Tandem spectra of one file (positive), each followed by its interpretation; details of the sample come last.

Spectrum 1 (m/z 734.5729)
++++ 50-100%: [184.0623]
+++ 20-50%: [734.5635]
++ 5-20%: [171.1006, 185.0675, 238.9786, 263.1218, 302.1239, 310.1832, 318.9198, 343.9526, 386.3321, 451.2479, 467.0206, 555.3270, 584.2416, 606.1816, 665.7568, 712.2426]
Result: Tentative composition C40H81NO8P+. This scan alone may not settle the call. Much of the strong signal is not assigned to this ion. Elutes at 7.5 min.

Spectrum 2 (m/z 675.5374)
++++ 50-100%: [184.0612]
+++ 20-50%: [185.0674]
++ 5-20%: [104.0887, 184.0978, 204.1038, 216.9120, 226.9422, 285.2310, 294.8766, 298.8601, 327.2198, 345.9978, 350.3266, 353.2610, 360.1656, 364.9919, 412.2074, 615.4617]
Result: Tentative composition C37H76N2O6P+. This scan alone may not settle the call. Elutes at 8.7 min.

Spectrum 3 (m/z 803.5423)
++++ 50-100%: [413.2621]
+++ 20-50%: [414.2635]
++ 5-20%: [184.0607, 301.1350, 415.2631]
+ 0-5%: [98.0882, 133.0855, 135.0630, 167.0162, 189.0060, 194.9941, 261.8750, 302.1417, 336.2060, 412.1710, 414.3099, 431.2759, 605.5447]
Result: The ion is C48H76NaO8+. This scan alone may not settle the call. Much of the strong signal is not assigned to this ion. Elutes at 9.8 min.

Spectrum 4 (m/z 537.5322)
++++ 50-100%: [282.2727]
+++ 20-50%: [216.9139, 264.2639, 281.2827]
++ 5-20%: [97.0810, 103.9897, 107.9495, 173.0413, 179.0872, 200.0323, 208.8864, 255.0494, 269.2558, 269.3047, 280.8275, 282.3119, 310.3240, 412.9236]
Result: Tentative composition C34H69N2O2+. This scan alone may not settle the call. Much of the strong signal is not assigned to this ion. Elutes at 13.0 min.

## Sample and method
Species: Homo sapiens
MS platform: maXis
Preparation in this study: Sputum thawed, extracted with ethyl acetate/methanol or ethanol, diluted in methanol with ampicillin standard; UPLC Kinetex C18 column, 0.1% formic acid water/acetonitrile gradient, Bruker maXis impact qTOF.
This injection: method: C18 reversed-phase, positive ESI, maXis qTOF; material: sputum
Project: Cross Sectional CF Sputum Samples
Tags: cystic fibrosis, sputum
